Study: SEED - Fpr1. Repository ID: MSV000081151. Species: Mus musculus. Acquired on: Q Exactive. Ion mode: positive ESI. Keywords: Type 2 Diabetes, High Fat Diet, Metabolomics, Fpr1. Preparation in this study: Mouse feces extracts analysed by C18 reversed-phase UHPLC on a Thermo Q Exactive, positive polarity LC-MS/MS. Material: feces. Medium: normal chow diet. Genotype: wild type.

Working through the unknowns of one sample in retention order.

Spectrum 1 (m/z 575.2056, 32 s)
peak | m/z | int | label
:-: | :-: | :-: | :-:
1 | 126.055 | 0.161 | C6H8NO2+
2 | 138.055 | 0.448 | C7H8NO2+
3 | 208.058 | 0.268 | C8H11NNaO4+
4 | 226.069 | 0.139 | C8H13NNaO5+
5 | 268.079 | 0.838 | C10H15NNaO6+
6 | 286.089 | 1.000 | C10H17NNaO7+
7 | 298.089 | 0.219 | C11H17NNaO7+
8 | 330.116 | 0.289 | 
9 | 393.125 | 0.147 | 
10 | 453.148 | 0.281 | C18H26N2NaO10+
11 | 471.157 | 0.168 | C18H28N2NaO11+
12 | 503.184 | 0.319 | C19H32N2NaO12+ (C3H4O2 lost)
13 | 543.179 | 0.357 | C21H32N2NaO13+ (CH4O lost)
14 | 575.206 | 0.824 | C22H36N2NaO14+ (precursor)
Ion C22H36N2NaO14+, likely [M+Na]+ of C22H36N2O14; structure open. Likely class: Organooxygen compounds. Another ion of the same compound would help confirm this.

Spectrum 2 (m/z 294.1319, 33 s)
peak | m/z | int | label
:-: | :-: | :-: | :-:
1 | 70.065 | 0.154 | C4H8N+
2 | 72.081 | 0.096 | C4H10N+
3 | 81.034 | 0.426 | C5H5O+
4 | 84.081 | 0.667 | C5H10N+
5 | 86.097 | 0.126 | C5H12N+
6 | 114.066 | 1.000 | 
7 | 120.081 | 0.761 | C8H10N+
8 | 123.091 | 0.101 | 
9 | 130.086 | 0.234 | C6H12NO2+
10 | 145.073 | 0.159 | 
11 | 212.139 | 0.138 | 
12 | 248.128 | 0.321 | C14H18NO3+ (CH2O2 lost)
13 | 251.102 | 0.096 | 
14 | 294.135 | 0.258 | C15H20NO5+ (precursor)
Best ion formula, uncertain: C15H20NO5+. This scan alone may not settle the call.

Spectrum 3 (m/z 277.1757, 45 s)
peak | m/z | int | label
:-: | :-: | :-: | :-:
1 | 70.065 | 0.239 | C4H8N+
2 | 84.081 | 0.346 | C5H10N+
3 | 86.096 | 0.071 | C5H12N+
4 | 100.076 | 0.773 | C5H10NO+
5 | 116.070 | 0.077 | C5H10NO2+
6 | 118.086 | 1.000 | C5H12NO2+
7 | 130.086 | 0.092 | C6H12NO2+
8 | 136.075 | 0.079 | C8H10NO+
9 | 172.097 | 0.081 | C8H14NO3+
10 | 213.922 | 0.280 | 
11 | 231.111 | 0.369 | 
12 | 232.117 | 0.080 | 
13 | 253.881 | 0.127 | 
14 | 277.175 | 0.319 | C12H25N2O5+ (precursor)
Ion C12H25N2O5+, likely [M+H]+ of C12H24N2O5; structure open. Likely class: Carboxylic acids and derivatives. This scan alone may not settle the call.

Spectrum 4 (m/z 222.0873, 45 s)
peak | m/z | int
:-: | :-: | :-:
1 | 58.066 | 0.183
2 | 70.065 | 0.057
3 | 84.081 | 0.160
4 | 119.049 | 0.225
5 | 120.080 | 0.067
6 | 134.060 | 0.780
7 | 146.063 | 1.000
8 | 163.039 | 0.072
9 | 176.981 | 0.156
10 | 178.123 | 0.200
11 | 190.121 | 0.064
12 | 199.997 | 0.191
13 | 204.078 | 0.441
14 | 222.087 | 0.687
The ion is C10H12N3O3+. This scan alone may not settle the call.

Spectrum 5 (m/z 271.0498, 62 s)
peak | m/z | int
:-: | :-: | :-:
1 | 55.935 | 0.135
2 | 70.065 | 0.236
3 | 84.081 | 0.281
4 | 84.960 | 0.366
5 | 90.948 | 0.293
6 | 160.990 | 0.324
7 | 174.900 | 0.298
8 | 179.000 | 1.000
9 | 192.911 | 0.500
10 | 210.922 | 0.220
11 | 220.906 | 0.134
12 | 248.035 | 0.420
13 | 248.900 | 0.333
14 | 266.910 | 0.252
Likely iron adduct ion: FeC7H20N2O3Cl+.

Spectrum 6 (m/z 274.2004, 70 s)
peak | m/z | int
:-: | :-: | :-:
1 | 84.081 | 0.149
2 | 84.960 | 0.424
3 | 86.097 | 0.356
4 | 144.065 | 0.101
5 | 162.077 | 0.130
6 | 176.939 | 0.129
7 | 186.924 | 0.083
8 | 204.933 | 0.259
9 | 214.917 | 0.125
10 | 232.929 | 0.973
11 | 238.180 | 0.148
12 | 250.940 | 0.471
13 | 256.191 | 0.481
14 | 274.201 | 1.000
Losses from the precursor: H2O to 256.191, 2 H2O to 238.180. Low-mass fragments fit 144.065 C6H10NO3+, 86.097 C5H12N+, 84.081 C5H10N+. Often a marker: 86.097 (leucine or isoleucine immonium), 84.081 (lysine or pipecolate immonium); isomers are possible.

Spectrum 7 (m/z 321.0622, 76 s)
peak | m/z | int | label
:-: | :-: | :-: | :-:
1 | 63.943 | 0.035 | 
2 | 64.011 | 0.031 | 
3 | 84.081 | 0.158 | C5H10N+
4 | 116.070 | 0.053 | C5H10NO2+
5 | 130.086 | 0.043 | C6H12NO2+
6 | 159.028 | 1.000 | C5H4N4NaO+
7 | 302.112 | 0.043 | 
8 | 321.063 | 0.061 | C11H14N4NaO4S+ (precursor)
[M+Na]+ of C11H14N4O4S; best candidate, uncertain: 5'-Methylthioinosine, CSCC1OC(n2cnc3c(=O)[nH]cnc32)C(O)C1O.
Ranked candidates for C11H14N4O4S [M+Na]+: 0.54 5'-Methylthioinosine, CSCC1OC(n2cnc3c(=O)[nH]cnc32)C(O)C1O | 0.05 CC1(n2cnc3c(=O)[nH]cnc32)OC(CO)C(O)C1S | 0.04 CSC1OC(Cn2cnc3c(=O)[nH]cnc32)C(O)C1O | 0.37 not listed

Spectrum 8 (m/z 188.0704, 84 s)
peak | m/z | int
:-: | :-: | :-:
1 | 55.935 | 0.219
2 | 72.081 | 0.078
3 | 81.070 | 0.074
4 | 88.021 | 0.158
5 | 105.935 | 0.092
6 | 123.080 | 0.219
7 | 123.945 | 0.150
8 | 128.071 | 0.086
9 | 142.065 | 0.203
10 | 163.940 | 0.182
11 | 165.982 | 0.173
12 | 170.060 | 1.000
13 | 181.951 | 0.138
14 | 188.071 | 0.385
The ion is C11H10NO2+.

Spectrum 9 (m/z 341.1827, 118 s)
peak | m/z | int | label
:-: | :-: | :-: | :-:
1 | 70.065 | 1.000 | C4H8N+
2 | 84.081 | 0.128 | C5H10N+
3 | 86.097 | 0.046 | C5H12N+
4 | 116.070 | 0.034 | 
5 | 137.071 | 0.032 | 
6 | 165.066 | 0.044 | C8H9N2O2+
7 | 208.145 | 0.053 | 
8 | 210.087 | 0.322 | 
9 | 253.154 | 0.142 | C13H21N2O3+ (C5H5Na lost)
10 | 254.150 | 0.099 | C15H21NNaO+ (C3H5NO2 lost)
11 | 279.134 | 0.052 | 
12 | 282.145 | 0.257 | C16H21NNaO2+ (C2H5NO lost)
13 | 298.175 | 0.048 | 
14 | 341.186 | 0.035 | C18H26N2NaO3+ (precursor)
Best ion formula, uncertain: C18H26N2NaO3+. Another ion of the same compound would help confirm this.

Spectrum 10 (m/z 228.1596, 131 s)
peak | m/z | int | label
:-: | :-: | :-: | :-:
1 | 81.070 | 0.085 | C6H9+
2 | 84.081 | 0.243 | C5H10N+
3 | 93.070 | 0.062 | C7H9+
4 | 128.951 | 0.135 | 
5 | 146.961 | 0.063 | 
6 | 147.117 | 0.059 | C11H15+ (CH7NO3 lost)
7 | 163.940 | 0.340 | 
8 | 181.951 | 0.196 | 
9 | 182.083 | 0.073 | 
10 | 182.117 | 0.168 | C10H16NO2+ (C2H6O lost)
11 | 186.956 | 0.063 | 
12 | 210.148 | 0.474 | C12H20NO2+ (H2O lost)
13 | 211.086 | 0.211 | 
14 | 228.159 | 1.000 | C12H22NO3+ (precursor)
Best ion formula, uncertain: C12H22NO3+.

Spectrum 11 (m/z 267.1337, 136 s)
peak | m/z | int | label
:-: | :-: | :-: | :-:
1 | 70.065 | 0.264 | C4H8N+
2 | 72.081 | 0.155 | C4H10N+
3 | 84.081 | 0.938 | C5H10N+
4 | 86.097 | 0.472 | C5H12N+
5 | 94.065 | 1.000 | C6H8N+
6 | 114.067 | 0.171 | 
7 | 122.060 | 0.222 | C7H8NO+
8 | 136.062 | 0.211 | 
9 | 148.111 | 0.200 | C10H14N+
10 | 154.085 | 0.233 | 
11 | 193.134 | 0.462 | C11H17N2O+ (C2H2O3 lost)
12 | 221.166 | 0.483 | 
13 | 224.128 | 0.448 | C12H18NO3+ (HNCO lost)
14 | 248.128 | 0.205 | 
Best ion formula, uncertain: C13H19N2O4+. Another ion of the same compound would help confirm this.

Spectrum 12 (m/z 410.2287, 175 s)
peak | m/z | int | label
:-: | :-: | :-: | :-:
1 | 70.065 | 0.214 | C4H8N+
2 | 72.081 | 0.049 | C4H10N+
3 | 81.070 | 0.061 | C6H9+
4 | 84.081 | 0.298 | C5H10N+
5 | 86.096 | 0.229 | C5H12N+
6 | 110.071 | 0.911 | C5H8N3+
7 | 114.066 | 0.061 | C4H8N3O+
8 | 116.071 | 0.178 | C5H10NO2+
9 | 130.087 | 0.049 | C6H12NO2+
10 | 140.070 | 0.057 | C7H10NO2+
11 | 156.077 | 1.000 | C6H10N3O2+
12 | 208.097 | 0.131 | C11H14NO3+
13 | 347.160 | 0.047 | C18H23N2O5+ (C2H9NO lost)
14 | 410.227 | 0.716 | C20H32N3O6+ (precursor)
Best ion formula, uncertain: C20H32N3O6+. Likely class: Carboxylic acids and derivatives.

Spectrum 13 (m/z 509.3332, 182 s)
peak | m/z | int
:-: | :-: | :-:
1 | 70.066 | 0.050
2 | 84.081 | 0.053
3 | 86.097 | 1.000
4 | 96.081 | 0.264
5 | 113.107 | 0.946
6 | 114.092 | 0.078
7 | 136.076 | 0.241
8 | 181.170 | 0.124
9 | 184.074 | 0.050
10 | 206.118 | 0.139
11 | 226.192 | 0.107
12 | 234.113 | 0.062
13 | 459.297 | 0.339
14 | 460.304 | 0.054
Tentative formulas, best first: C26H45N4O6+, score 0.16. Low-mass fragments fit 136.076 C8H10NO+, 114.092 C6H12NO+, 113.107 C6H13N2+, 96.081 C6H10N+, 86.097 C5H12N+, 84.081 C5H10N+. Often a marker: 136.076 (tyrosine immonium); isomers are possible.

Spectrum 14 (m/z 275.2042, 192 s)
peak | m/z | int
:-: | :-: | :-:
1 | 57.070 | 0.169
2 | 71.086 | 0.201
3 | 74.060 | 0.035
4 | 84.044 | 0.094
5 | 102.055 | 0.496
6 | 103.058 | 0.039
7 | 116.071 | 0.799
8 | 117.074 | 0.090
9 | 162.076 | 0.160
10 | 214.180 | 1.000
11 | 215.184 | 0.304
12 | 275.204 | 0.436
Ion C14H28NO4+, likely [M+H]+ of C14H27NO4; structure open. Likely class: Carboxylic acids and derivatives. The selected precursor is its M+1 isotope peak.

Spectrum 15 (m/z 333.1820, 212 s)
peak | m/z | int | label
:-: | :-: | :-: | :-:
1 | 84.081 | 0.085 | C5H10N+
2 | 95.086 | 0.060 | C7H11+
3 | 100.076 | 0.160 | C5H10NO+
4 | 103.054 | 0.093 | C8H7+
5 | 125.107 | 0.176 | C7H13N2+
6 | 126.091 | 0.398 | C7H12NO+
7 | 131.049 | 1.000 | C9H7O+
8 | 143.118 | 0.091 | C7H15N2O+
9 | 144.102 | 0.082 | C7H14NO2+
10 | 149.060 | 0.090 | C9H9O2+
11 | 185.129 | 0.318 | C9H17N2O2+
12 | 203.139 | 0.262 | C9H19N2O3+
13 | 255.113 | 0.093 | C15H15N2O2+ (C3H10O2 lost)
14 | 333.181 | 0.302 | C18H25N2O4+ (precursor)
Ion C18H25N2O4+, likely [M+H]+ of C18H24N2O4; structure open.

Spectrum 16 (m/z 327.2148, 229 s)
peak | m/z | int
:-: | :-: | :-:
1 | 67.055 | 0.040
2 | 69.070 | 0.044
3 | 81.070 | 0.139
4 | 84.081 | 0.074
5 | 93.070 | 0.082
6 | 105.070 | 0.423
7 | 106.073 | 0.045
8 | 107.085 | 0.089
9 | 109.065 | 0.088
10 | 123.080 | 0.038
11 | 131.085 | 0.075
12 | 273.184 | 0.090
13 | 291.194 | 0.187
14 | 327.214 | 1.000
Losses from the precursor: 2 H2O to 291.194, 3 H2O to 273.184. Low-mass fragments fit 131.085 C10H11+, 123.080 C8H11O+, 109.065 C7H9O+, 107.085 C8H11+, 105.070 C8H9+, 93.070 C7H9+, 84.081 C5H10N+, 81.070 C6H9+, 69.070 C5H9+, 67.055 C5H7+. Often a marker: 84.081 (lysine or pipecolate immonium); isomers are possible.

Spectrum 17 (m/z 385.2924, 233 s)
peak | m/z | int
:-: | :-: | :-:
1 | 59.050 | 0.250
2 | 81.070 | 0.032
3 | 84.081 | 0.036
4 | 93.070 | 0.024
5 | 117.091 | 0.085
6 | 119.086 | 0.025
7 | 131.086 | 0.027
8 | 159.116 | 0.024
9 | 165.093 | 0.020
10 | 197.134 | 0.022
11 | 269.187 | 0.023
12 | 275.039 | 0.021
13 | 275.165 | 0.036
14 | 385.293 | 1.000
Low-mass fragments fit 159.116 C12H15+, 131.086 C10H11+, 119.086 C9H11+, 117.091 C6H13O2+, 93.070 C7H9+, 84.081 C5H10N+, 81.070 C6H9+, 59.050 C3H7O+.

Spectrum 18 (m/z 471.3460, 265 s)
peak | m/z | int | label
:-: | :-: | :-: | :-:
1 | 95.086 | 0.252 | C7H11+
2 | 107.086 | 0.145 | C8H11+
3 | 109.101 | 0.208 | C8H13+
4 | 119.086 | 0.256 | C9H11+
5 | 121.101 | 0.145 | C9H13+
6 | 133.101 | 0.161 | C10H13+
7 | 140.068 | 0.523 | 
8 | 147.117 | 0.149 | C11H15+
9 | 161.133 | 0.139 | C12H17+
10 | 163.148 | 0.144 | C12H19+
11 | 175.148 | 0.156 | C13H19+
12 | 177.164 | 0.133 | C13H21+
13 | 189.164 | 1.000 | C14H21+
14 | 203.179 | 0.242 | C15H23+
Ion C30H47O4+, likely [M+H]+ of C30H46O4; structure open. Likely class: Prenol lipids. This scan alone may not settle the call.

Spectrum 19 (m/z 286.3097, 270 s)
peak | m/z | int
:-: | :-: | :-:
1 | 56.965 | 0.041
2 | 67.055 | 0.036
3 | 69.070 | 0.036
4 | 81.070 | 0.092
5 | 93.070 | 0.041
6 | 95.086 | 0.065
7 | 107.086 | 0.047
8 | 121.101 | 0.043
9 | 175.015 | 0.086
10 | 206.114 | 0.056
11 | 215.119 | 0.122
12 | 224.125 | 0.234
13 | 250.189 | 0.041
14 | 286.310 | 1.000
Low-mass fragments fit 81.070 C6H9+, 69.070 C5H9+, 67.055 C5H7+.

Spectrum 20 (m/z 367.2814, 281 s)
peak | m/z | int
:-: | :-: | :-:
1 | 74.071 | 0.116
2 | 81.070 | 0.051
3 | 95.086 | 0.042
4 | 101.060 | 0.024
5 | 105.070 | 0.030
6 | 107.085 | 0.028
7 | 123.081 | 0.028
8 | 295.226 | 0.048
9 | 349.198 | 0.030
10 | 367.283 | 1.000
Tentative formulas, best first: C18H35N6O2+, score 0.14. Low-mass fragments fit 123.081 C8H11O+, 107.085 C8H11+, 105.070 C8H9+, 101.060 C5H9O2+, 95.086 C7H11+, 81.070 C6H9+, 74.071 C2H8N3+.

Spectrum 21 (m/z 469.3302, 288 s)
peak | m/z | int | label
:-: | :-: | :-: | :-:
1 | 95.086 | 0.707 | C7H11+
2 | 107.085 | 0.632 | C8H11+
3 | 109.101 | 0.499 | C8H13+
4 | 119.086 | 0.524 | C9H11+
5 | 133.101 | 0.479 | C10H13+
6 | 140.068 | 1.000 | 
7 | 145.101 | 0.614 | C11H13+
8 | 147.117 | 0.496 | C11H15+
9 | 159.117 | 0.787 | C12H15+
10 | 161.133 | 0.600 | C12H17+
11 | 173.132 | 0.991 | C13H17+
12 | 175.148 | 0.744 | C13H19+
13 | 187.148 | 0.536 | C14H19+
14 | 411.287 | 0.562 | C27H39O3+ (C3H6O lost)
The ion is C30H45O4+.

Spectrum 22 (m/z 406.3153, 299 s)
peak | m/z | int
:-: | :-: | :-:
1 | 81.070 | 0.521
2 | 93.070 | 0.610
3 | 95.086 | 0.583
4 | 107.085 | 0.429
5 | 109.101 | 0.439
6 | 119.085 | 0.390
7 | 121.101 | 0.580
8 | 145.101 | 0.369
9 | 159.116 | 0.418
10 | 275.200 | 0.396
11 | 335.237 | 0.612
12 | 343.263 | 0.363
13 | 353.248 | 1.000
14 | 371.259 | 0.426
Low-mass fragments fit 159.116 C12H15+, 145.101 C11H13+, 121.101 C9H13+, 119.085 C9H11+, 109.101 C8H13+, 107.085 C8H11+, 95.086 C7H11+, 93.070 C7H9+, 81.070 C6H9+.

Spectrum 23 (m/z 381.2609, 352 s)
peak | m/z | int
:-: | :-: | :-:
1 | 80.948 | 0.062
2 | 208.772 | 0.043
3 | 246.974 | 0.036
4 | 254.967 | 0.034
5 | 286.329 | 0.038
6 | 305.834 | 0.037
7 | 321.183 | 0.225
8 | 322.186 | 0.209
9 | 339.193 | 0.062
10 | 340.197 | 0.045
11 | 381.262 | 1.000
Best ion formula, uncertain: C20H38NaO5+. Another ion of the same compound would help confirm this.

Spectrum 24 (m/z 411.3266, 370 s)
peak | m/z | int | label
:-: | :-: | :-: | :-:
1 | 81.070 | 0.069 | C6H9+
2 | 95.085 | 0.194 | C7H11+
3 | 105.070 | 0.068 | C8H9+
4 | 107.086 | 0.080 | C8H11+
5 | 109.101 | 0.200 | C8H13+
6 | 123.117 | 0.068 | C9H15+
7 | 133.101 | 0.096 | C10H13+
8 | 147.116 | 0.072 | C11H15+
9 | 149.096 | 1.000 | C10H13O+
10 | 175.112 | 0.101 | C12H15O+
11 | 175.148 | 0.088 | C13H19+
12 | 189.127 | 0.533 | C13H17O+
13 | 189.163 | 0.068 | 
14 | 371.163 | 0.169 | 
Best ion formula, uncertain: C28H43O2+. Possibly formed in the source.

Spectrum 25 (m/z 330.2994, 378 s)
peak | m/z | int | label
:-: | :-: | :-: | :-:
1 | 69.070 | 0.339 | C5H9+
2 | 81.070 | 0.797 | C6H9+
3 | 83.086 | 0.630 | C6H11+
4 | 90.976 | 0.725 | 
5 | 95.086 | 1.000 | C7H11+
6 | 97.101 | 0.329 | C7H13+
7 | 107.085 | 0.266 | C8H11+
8 | 109.101 | 0.685 | C8H13+
9 | 123.117 | 0.230 | C9H15+
10 | 135.117 | 0.267 | C10H15+
11 | 237.908 | 0.240 | 
12 | 245.227 | 0.251 | C18H29+ (CH11NO3 lost)
13 | 257.147 | 0.546 | 
14 | 289.214 | 0.301 | 
Ion C19H40NO3+, likely [M+NH4]+ of C19H36O3; structure open.

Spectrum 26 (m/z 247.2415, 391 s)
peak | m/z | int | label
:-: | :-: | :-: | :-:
1 | 67.055 | 0.333 | C5H7+
2 | 79.054 | 0.102 | C6H7+
3 | 81.070 | 0.360 | C6H9+
4 | 83.085 | 0.069 | C6H11+
5 | 93.070 | 0.168 | C7H9+
6 | 95.085 | 0.528 | C7H11+
7 | 107.086 | 0.102 | C8H11+
8 | 109.101 | 0.240 | C8H13+
9 | 121.101 | 0.413 | C9H13+
10 | 124.087 | 1.000 | 
11 | 135.117 | 0.463 | C10H15+
12 | 149.133 | 0.102 | C11H17+ (C7H14 lost)
13 | 151.148 | 0.069 | C11H19+ (C7H12 lost)
14 | 247.242 | 0.422 | C18H31+ (precursor)
The ion is C18H31+.
Ranked candidates: 0.16 octadeca-7,9,12-trien-6-ol, CCCCCC=CCC=CC=CC(O)CCCCC as [M+H-H2O]+ | 0.08 octadeca-9,12,15-trien-8-ol, CCC=CCC=CCC=CC(O)CCCCCCC as [M+H-H2O]+ | 0.06 octadeca-3,6,9,12-tetraene, CCC=CCC=CCC=CCC=CCCCCC as [M+H]+ | 0.70 not listed

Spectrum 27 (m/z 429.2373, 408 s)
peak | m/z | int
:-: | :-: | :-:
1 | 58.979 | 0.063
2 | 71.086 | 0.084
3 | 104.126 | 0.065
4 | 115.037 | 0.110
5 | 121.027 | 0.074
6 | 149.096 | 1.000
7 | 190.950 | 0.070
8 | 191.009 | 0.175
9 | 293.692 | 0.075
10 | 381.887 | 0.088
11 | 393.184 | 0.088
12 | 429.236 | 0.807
Low-mass fragments fit 149.096 C10H13O+, 71.086 C5H11+.

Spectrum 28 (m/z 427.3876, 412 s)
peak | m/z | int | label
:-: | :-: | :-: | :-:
1 | 81.070 | 0.060 | C6H9+
2 | 95.085 | 0.087 | C7H11+
3 | 107.085 | 0.059 | C8H11+
4 | 109.101 | 0.066 | C8H13+
5 | 121.101 | 0.066 | C9H13+
6 | 135.117 | 0.112 | C10H15+
7 | 149.096 | 0.160 | C10H13O+
8 | 151.075 | 1.000 | C9H11O2+
9 | 152.079 | 0.037 | 
10 | 177.091 | 0.059 | C11H13O2+
11 | 191.106 | 0.283 | C12H15O2+
12 | 205.122 | 0.178 | C13H17O2+
13 | 324.326 | 0.636 | C21H42NO+
14 | 325.329 | 0.070 | 
[M+H]+ of C25H50N2O3; probably carboxymethyl-dimethyl-[3-(octadecanoylamino)propyl]azanium, CCCCCCCCCCCCCCCCCC(=O)NCCC[N+](C)(C)CC(=O)[O-] or a near isomer. Likely class: Carboxylic acids and derivatives. This scan alone may not settle the call.
Ranked candidates for C25H50N2O3 [M+H]+: 0.75 carboxymethyl-dimethyl-[3-(octadecanoylamino)propyl]azanium, CCCCCCCCCCCCCCCCCC(=O)NCCC[N+](C)(C)CC(=O)[O-] | 0.25 not listed

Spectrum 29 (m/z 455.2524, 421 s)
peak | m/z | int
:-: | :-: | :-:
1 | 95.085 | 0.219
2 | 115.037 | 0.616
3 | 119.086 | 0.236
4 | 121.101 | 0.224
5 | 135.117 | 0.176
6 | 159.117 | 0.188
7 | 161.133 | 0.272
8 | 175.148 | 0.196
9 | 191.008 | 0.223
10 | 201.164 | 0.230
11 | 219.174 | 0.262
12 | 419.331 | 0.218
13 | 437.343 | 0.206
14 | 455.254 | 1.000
Low-mass fragments fit 161.133 C12H17+, 159.117 C12H15+, 135.117 C10H15+, 121.101 C9H13+, 119.086 C9H11+, 95.085 C7H11+.
